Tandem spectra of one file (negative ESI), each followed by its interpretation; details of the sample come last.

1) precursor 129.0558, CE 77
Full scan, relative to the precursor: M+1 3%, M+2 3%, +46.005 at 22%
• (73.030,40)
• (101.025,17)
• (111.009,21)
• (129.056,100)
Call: Likely formula C6H10O3 ([M-H]-, ion C6H9O3-). Confidence 0.71. RT 1.3 min.
Peak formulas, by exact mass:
  73.030 C3H5O2- loss of C3H4O
  101.025 C4H5O3- loss of C2H4
  129.056 C6H9O3- precursor

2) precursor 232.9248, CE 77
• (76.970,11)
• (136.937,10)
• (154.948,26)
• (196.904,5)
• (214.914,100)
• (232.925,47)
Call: Likely inorganic or metal-containing ion. Confidence 0.80. RT 1.4 min.

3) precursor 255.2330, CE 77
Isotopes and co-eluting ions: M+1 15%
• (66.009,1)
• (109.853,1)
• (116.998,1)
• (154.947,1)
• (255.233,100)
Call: Ion formula C16H31O2-; adduct and structure open. Possibly formed in the source. RT 1.4 min.

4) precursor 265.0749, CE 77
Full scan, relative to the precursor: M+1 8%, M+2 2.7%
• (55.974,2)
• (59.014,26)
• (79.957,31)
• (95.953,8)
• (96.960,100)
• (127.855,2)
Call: Ion formula probably C10H17O6S-. Confidence 0.72. RT 1.4 min.
Peak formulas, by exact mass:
  59.014 C2H3O2-
  96.960 HO4S- loss of C10H16O2

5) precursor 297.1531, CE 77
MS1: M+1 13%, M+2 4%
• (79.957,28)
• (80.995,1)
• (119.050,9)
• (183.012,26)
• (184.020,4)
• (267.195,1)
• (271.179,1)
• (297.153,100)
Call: [M-H]- of C16H26O3S; a weak lead is 4-decan-3-ylbenzenesulfonic acid, CCCCCCCC(CC)c1ccc(S(=O)(=O)O)cc1 or something close to it. Class: Benzene and substituted derivatives. Confidence 0.51. RT 1.3 min.
Ranked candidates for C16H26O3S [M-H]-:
  4-decan-3-ylbenzenesulfonic acid, CCCCCCCC(CC)c1ccc(S(=O)(=O)O)cc1, p=26%
  4-decan-5-ylbenzenesulfonic acid, CCCCCC(CCCC)c1ccc(S(=O)(=O)O)cc1, p=13%
  C10-LAS, CCCCCCC(CCC)c1ccc(S(=O)(=O)O)cc1, p=10%
  4-decan-2-ylbenzenesulfonic acid, CCCCCCCCC(C)c1ccc(S(=O)(=O)O)cc1, p=9%
  something else, p=42%
Peak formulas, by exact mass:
  119.050 C8H7O- loss of C8H18O2S
  183.012 C8H7O3S- loss of C8H18
  184.020 C8H8O3S-•
  297.153 C16H25O3S- precursor

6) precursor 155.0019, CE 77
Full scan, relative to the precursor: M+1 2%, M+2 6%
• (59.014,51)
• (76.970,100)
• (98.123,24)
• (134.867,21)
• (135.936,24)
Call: Ion formula probably C3H7O5S-. Confidence 0.89. RT 1.4 min.
Ranked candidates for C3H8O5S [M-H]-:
  methyl 2,2-dihydroxyethanesulfonate, COS(=O)(=O)CC(O)O, p=10%
  something else, p=90%
Peak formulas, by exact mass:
  59.014 C2H3O2- loss of CH4O3S
  76.970 CHO2S- loss of C2H6O3

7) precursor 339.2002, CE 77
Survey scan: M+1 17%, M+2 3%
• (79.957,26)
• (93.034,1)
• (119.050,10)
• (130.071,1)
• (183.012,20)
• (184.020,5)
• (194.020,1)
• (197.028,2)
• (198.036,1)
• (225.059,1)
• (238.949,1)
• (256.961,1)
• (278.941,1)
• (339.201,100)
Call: Likely calcium adduct ion: CaC13H35N2O3S-. Confidence 0.50. RT 1.4 min.

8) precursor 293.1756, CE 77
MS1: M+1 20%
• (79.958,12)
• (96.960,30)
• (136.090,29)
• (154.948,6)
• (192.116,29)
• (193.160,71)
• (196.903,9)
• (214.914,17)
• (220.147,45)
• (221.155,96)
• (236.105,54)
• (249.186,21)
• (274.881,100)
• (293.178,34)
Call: Mass differences fit CO2 to 249.186. No formula scored well. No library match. RT 1.4 min.

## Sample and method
Sample origin: Escherichia coli
Instrument: Thermo Orbitrap Exploris 240
Time: 2 h
Strain: clinical isolate
Material: bacterial cell pellet
Dose: 4x MIC
Title: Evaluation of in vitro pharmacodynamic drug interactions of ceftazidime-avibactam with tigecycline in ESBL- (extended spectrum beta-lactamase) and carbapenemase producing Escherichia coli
